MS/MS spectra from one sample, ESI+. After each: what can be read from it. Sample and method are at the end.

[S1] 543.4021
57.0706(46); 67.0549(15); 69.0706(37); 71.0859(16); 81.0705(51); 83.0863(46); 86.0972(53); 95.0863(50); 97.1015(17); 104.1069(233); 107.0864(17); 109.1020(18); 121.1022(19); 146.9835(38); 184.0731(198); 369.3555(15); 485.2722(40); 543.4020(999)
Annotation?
By mass alone: 109.1020 C8H13+, 107.0864 C8H11+, 104.1069 C5H14NO+, 97.1015 C7H13+, 95.0863 C7H11+, 86.0972 C5H12N+, 83.0863 C6H11+, 81.0705 C6H9+, 71.0859 C5H11+, 69.0706 C5H9+, 67.0549 C5H7+, 57.0706 C4H9+. No confident formula. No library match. RT 5.7 min.

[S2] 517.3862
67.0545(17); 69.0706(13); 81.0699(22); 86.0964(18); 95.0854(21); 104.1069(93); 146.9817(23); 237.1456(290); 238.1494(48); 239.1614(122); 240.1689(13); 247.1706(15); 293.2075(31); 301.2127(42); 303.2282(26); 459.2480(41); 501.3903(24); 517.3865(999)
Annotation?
By mass alone: 104.1069 C5H14NO+, 95.0854 C7H11+, 86.0964 C5H12N+, 81.0699 C6H9+, 67.0545 C5H7+. No confident formula. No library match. RT 5.7 min.

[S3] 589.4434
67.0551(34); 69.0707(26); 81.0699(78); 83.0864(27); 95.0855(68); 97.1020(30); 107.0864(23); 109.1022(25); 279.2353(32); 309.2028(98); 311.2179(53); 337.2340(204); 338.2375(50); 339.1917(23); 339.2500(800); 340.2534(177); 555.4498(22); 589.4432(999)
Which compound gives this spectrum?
By mass alone: 95.0855 C7H11+, 81.0699 C6H9+. No confident formula. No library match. RT 5.7 min.

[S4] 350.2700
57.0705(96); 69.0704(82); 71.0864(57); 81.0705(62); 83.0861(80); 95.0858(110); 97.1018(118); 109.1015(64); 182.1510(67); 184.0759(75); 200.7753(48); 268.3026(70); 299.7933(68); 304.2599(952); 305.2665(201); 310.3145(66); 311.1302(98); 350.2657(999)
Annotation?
By mass alone: 109.1015 C8H13+, 97.1018 C7H13+, 95.0858 C7H11+, 83.0861 C6H11+, 81.0705 C6H9+, 71.0864 C5H11+, 69.0704 C5H9+, 57.0705 C4H9+. No confident formula. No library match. RT 5.8 min.

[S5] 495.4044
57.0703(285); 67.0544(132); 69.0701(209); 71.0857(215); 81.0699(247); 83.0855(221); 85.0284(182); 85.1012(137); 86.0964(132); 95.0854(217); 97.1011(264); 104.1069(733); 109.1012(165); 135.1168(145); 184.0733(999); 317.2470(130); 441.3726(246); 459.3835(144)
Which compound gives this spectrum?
Precursor loses 2 H2O to 459.3835, 3 H2O to 441.3726. By mass alone: 135.1168 C10H15+, 109.1012 C8H13+, 104.1069 C5H14NO+, 97.1011 C7H13+, 95.0854 C7H11+, 86.0964 C5H12N+, 85.1012 C6H13+, 85.0284 C4H5O2+, 83.0855 C6H11+, 81.0699 C6H9+, 71.0857 C5H11+, 69.0701 C5H9+, 67.0544 C5H7+, 57.0703 C4H9+. No confident formula. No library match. RT 5.7 min.

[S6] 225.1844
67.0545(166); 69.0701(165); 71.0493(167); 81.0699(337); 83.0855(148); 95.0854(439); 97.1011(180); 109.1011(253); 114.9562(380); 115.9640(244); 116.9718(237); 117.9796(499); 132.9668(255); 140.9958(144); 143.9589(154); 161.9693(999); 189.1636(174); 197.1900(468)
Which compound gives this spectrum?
The ion is C14H25O2+. Much of the strong signal is not assigned to this ion. RT 5.7 min.

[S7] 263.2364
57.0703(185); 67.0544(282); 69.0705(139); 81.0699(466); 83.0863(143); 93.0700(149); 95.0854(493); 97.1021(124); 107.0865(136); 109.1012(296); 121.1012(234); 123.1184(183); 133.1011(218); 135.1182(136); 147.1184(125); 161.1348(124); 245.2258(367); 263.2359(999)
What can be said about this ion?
The ion is C18H31O+. Class: Fatty Acyls. Estimated probability 1.00. RT 5.7 min.
Peak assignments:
57.0703: C4H9+
67.0544: C5H7+ (loss of C13H24O)
69.0705: C5H9+ (loss of C13H22O)
81.0699: C6H9+ (loss of C12H22O)
83.0863: C6H11+ (loss of C12H20O)
93.0700: C7H9+ (loss of C11H22O)
95.0854: C7H11+ (loss of C11H20O)
97.1021: C7H13+ (loss of C11H18O)
107.0865: C8H11+ (loss of C10H20O)
109.1012: C8H13+ (loss of C10H18O)
121.1012: C9H13+ (loss of C9H18O)
133.1011: C10H13+ (loss of C8H18O)
245.2258: C18H29+ (loss of H2O)
263.2359: C18H31O+ (precursor)

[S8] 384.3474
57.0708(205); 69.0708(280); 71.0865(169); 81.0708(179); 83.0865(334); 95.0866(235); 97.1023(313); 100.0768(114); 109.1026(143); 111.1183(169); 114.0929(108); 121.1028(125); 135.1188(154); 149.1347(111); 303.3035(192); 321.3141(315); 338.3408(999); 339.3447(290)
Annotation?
Likely formula C23H45NO3 ([M+H]+, ion C23H46NO3+). A better scan would help confirm this. Estimated probability 0.87. RT 5.7 min.
Peak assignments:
57.0708: C4H9+
69.0708: C5H9+
71.0865: C5H11+
81.0708: C6H9+
83.0865: C6H11+
303.3035: C22H39+ (loss of CH7NO3)
321.3141: C22H41O+ (loss of CH5NO2)
338.3408: C22H44NO+ (loss of CH2O2)

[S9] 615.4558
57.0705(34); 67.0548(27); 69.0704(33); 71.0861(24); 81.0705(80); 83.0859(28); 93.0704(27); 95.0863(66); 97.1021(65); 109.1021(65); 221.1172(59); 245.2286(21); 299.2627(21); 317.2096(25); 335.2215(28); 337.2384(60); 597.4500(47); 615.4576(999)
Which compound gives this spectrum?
By mass alone: 109.1021 C8H13+, 97.1021 C7H13+, 95.0863 C7H11+, 93.0704 C7H9+, 83.0859 C6H11+, 81.0705 C6H9+, 71.0861 C5H11+, 69.0704 C5H9+, 67.0548 C5H7+, 57.0705 C4H9+. No confident formula. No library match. RT 5.7 min.

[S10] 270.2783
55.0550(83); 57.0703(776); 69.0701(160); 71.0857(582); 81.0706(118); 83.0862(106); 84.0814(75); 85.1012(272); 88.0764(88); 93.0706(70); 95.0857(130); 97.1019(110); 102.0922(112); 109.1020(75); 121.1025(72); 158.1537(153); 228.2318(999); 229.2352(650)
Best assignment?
Precursor loses C3H6 to 228.2318. By mass alone: 102.0922 C5H12NO+, 97.1019 C7H13+, 88.0764 C4H10NO+, 85.1012 C6H13+, 84.0814 C5H10N+, 83.0862 C6H11+, 71.0857 C5H11+, 69.0701 C5H9+, 57.0703 C4H9+, 55.0550 C4H7+. No confident formula. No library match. RT 5.6 min.

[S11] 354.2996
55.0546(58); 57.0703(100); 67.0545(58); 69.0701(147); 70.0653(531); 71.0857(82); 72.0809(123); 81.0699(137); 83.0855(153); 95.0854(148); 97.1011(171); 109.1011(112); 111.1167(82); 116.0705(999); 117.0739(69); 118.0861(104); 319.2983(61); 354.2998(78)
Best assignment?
[M+H]+ of C21H39NO3; probably N-Palmitoyl proline, CCCCCCCCCCCCCCCC(=O)N1CCCC1C(=O)O or a near isomer. Class: Carboxylic acids and derivatives. Estimated probability 0.71. RT 5.6 min.
Peak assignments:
55.0546: C4H7+
57.0703: C4H9+
67.0545: C5H7+
69.0701: C5H9+
70.0653: C4H8N+
71.0857: C5H11+
72.0809: C4H10N+
81.0699: C6H9+
83.0855: C6H11+
95.0854: C7H11+
97.1011: C7H13+
109.1011: C8H13+
111.1167: C8H15+
116.0705: C5H10NO2+
118.0861: C5H12NO2+
354.2998: C21H40NO3+ (precursor)
Candidates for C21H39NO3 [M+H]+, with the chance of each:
N-Palmitoyl proline, CCCCCCCCCCCCCCCC(=O)N1CCCC1C(=O)O (71%)
none of these (29%)

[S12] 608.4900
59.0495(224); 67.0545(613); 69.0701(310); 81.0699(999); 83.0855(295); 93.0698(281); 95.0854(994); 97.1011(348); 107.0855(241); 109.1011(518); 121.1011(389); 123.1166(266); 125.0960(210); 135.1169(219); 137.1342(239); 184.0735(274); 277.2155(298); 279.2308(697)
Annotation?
By mass alone: 135.1169 C10H15+, 123.1166 C9H15+, 121.1011 C9H13+, 109.1011 C8H13+, 107.0855 C8H11+, 97.1011 C7H13+, 95.0854 C7H11+, 93.0698 C7H9+, 83.0855 C6H11+, 81.0699 C6H9+, 69.0701 C5H9+, 67.0545 C5H7+, 59.0495 C3H7O+. Tentative formulas, best first: C36H66NO6+, score 0.45. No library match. RT 5.7 min.

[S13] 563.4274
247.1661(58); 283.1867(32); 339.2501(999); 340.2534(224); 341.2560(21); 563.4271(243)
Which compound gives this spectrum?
Best ion formula, uncertain: C32H60NaO6+. Estimated probability 0.59. RT 5.7 min.
Peak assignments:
247.1661: C14H24NaO2+
339.2501: C18H36NaO4+
563.4271: C32H60NaO6+ (precursor)

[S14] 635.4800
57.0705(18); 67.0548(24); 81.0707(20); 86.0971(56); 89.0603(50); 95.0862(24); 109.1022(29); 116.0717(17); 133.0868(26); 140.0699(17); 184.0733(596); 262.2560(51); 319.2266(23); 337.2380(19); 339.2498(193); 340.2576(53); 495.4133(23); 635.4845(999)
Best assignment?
By mass alone: 89.0603 C4H9O2+, 86.0971 C5H12N+. No confident formula. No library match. RT 5.6 min.

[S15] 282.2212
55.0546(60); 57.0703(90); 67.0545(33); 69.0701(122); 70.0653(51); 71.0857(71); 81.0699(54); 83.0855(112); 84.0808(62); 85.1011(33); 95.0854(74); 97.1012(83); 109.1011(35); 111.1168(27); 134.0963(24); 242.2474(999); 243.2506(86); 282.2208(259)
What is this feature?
Best ion formula, uncertain: C20H28N+. The call may need more than this one scan. Much of the strong signal is not assigned to this ion. RT 5.7 min.

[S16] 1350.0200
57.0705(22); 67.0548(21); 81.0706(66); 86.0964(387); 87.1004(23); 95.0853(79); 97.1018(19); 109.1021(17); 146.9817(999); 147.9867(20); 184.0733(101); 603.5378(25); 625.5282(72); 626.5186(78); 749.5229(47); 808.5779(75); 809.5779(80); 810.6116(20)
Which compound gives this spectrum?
By mass alone: 95.0853 C7H11+, 86.0964 C5H12N+, 81.0706 C6H9+. No confident formula. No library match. RT 5.7 min.

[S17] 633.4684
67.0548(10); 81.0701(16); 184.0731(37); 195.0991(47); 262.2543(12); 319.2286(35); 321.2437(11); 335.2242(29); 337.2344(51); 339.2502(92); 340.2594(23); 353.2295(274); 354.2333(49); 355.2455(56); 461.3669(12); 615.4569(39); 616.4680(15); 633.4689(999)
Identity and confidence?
Best ion formula, uncertain: C36H66NaO7+. A better scan would help confirm this. Estimated probability 0.79. RT 5.7 min.
Peak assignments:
81.0701: C6H9+
184.0731: C9H12O4+•
195.0991: C9H16NaO3+
319.2286: C20H31O3+
321.2437: C20H33O3+
337.2344: C18H34NaO4+
339.2502: C18H36NaO4+
353.2295: C18H34NaO5+
355.2455: C18H36NaO5+
615.4569: C36H64NaO6+ (loss of H2O)
633.4689: C36H66NaO7+ (precursor)
Candidates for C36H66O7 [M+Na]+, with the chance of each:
CCCCCCC(O)CC=CCCCCCCCC(=O)OOOC(=O)CCCCCCCC=CCC(O)CCCCCC (6%)
CCCCCC=CCC(O)C(O)CCCCCCCC(=O)OOC(=O)CCCCCCCC=CCC(O)CCCCCC (in silico) (4%)
none of these (90%)

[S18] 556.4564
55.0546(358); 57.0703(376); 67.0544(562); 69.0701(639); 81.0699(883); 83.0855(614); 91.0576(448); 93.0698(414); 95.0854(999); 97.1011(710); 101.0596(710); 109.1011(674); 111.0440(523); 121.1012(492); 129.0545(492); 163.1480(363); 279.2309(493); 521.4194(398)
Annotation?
Best ion formula, uncertain: C32H62NO6+. Estimated probability 0.75. RT 5.6 min.
Peak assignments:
55.0546: C4H7+
57.0703: C4H9+
67.0544: C5H7+
69.0701: C5H9+
81.0699: C6H9+
83.0855: C6H11+
93.0698: C7H9+
95.0854: C7H11+
97.1011: C7H13+
101.0596: C5H9O2+
109.1011: C8H13+
111.0440: C6H7O2+
121.1012: C9H13+
129.0545: C6H9O3+
163.1480: C12H19+
279.2309: C18H31O2+
521.4194: C32H57O5+ (loss of H2O + NH3)

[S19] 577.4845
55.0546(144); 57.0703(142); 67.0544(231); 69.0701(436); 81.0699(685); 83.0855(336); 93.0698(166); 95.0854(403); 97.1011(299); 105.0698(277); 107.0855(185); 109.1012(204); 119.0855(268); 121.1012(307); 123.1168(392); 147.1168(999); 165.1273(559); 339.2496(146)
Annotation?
Best ion formula, uncertain: C36H65O5+. A better scan would help confirm this. Estimated probability 0.72. RT 5.7 min.
Peak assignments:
55.0546: C4H7+
57.0703: C4H9+
67.0544: C5H7+
69.0701: C5H9+
81.0699: C6H9+
83.0855: C6H11+
93.0698: C7H9+
95.0854: C7H11+
97.1011: C7H13+
105.0698: C8H9+
107.0855: C8H11+
109.1012: C8H13+
119.0855: C9H11+
121.1012: C9H13+
123.1168: C9H15+
147.1168: C11H15+
165.1273: C11H17O+

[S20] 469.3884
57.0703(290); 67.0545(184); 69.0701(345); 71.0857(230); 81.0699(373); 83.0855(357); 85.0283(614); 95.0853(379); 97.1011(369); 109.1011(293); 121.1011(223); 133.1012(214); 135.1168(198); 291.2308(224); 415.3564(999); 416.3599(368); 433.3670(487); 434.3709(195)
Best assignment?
Precursor loses 2 H2O to 433.3670, 3 H2O to 415.3564. Tentative formulas, best first: C28H53O5+, score 0.54. Top candidate: [M+H]+ of C28H52O5. Assuming C28H53O5+: peaks explained: 433.3670 C28H49O3+, 415.3564 C28H47O2+, 135.1168 C10H15+, 133.1012 C10H13+, 121.1011 C9H13+, 109.1011 C8H13+, 97.1011 C7H13+, 95.0853 C7H11+, 85.0283 C4H5O2+, 83.0855 C6H11+, 81.0699 C6H9+, 71.0857 C5H11+, 69.0701 C5H9+, 67.0545 C5H7+, 57.0703 C4H9+. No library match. RT 5.7 min.

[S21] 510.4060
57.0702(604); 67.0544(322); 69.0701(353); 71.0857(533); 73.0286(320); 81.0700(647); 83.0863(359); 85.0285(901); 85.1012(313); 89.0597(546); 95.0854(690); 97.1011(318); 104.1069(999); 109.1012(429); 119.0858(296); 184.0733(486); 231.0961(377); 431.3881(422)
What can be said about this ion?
By mass alone: 119.0858 C9H11+, 109.1012 C8H13+, 104.1069 C5H14NO+, 97.1011 C7H13+, 95.0854 C7H11+, 89.0597 C4H9O2+, 85.1012 C6H13+, 85.0285 C4H5O2+, 83.0863 C6H11+, 81.0700 C6H9+, 73.0286 C3H5O2+, 71.0857 C5H11+, 69.0701 C5H9+, 67.0544 C5H7+, 57.0702 C4H9+. No confident formula. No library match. RT 5.7 min.

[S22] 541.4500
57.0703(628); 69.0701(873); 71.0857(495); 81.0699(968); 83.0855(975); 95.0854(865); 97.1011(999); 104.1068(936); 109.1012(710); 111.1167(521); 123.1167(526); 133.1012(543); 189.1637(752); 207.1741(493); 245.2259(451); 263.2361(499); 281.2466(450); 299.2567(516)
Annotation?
By mass alone: 133.1012 C10H13+, 123.1167 C9H15+, 111.1167 C8H15+, 109.1012 C8H13+, 104.1068 C5H14NO+, 97.1011 C7H13+, 95.0854 C7H11+, 83.0855 C6H11+, 81.0699 C6H9+, 71.0857 C5H11+, 69.0701 C5H9+, 57.0703 C4H9+. No confident formula. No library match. RT 5.7 min.

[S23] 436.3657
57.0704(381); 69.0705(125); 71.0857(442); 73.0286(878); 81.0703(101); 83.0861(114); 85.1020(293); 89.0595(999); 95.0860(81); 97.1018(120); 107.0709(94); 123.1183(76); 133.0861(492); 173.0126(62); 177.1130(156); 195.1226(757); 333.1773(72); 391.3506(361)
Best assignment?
Likely formula C23H46O6 ([M+NH4]+, ion C23H50NO6+). Class: Carboxylic acids and derivatives. Estimated probability 0.87. RT 5.7 min.
Peak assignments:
57.0704: C4H9+
69.0705: C5H9+
71.0857: C5H11+
73.0286: C3H5O2+
81.0703: C6H9+
83.0861: C6H11+
85.1020: C6H13+
95.0860: C7H11+
97.1018: C7H13+
107.0709: C4H11O3+
195.1226: C8H19O5+
Candidates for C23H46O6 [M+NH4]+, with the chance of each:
CCCCCCCCCCCCCCOCCOCCOCCOCCOC=O (in silico) (21%)
none of these (79%)

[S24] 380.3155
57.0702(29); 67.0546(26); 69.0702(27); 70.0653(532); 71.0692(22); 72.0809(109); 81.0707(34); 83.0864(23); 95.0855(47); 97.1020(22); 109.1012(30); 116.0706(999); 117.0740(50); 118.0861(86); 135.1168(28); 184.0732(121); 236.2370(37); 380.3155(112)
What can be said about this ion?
Tentatively the lipid FA 18:2 amide of valine (C23H41NO3, [M+H]+). Estimated probability 0.58. RT 5.6 min.
Peak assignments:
70.0653: C4H8N+
72.0809: C4H10N+
95.0855: C7H11+
116.0706: C5H10NO2+
118.0861: C5H12NO2+
380.3155: C23H42NO3+ (precursor)

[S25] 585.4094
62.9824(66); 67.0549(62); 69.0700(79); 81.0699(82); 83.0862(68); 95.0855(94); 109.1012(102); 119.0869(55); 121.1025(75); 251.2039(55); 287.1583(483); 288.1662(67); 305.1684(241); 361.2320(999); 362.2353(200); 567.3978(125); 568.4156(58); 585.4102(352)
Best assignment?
Precursor loses H2O to 567.3978. By mass alone: 109.1012 C8H13+, 95.0855 C7H11+, 83.0862 C6H11+, 81.0699 C6H9+, 69.0700 C5H9+, 67.0549 C5H7+. No confident formula. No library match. RT 5.7 min.

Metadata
Organism: Homo sapiens
Mass spectrometer: Q Exactive
Study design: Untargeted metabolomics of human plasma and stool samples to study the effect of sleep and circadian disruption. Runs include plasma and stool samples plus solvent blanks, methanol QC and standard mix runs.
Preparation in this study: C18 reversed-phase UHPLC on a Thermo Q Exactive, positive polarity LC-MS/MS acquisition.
Material: blood plasma
Method: C18 RP-UHPLC, positive mode, Q Exactive
Dataset: ONR HumanStudy
Repository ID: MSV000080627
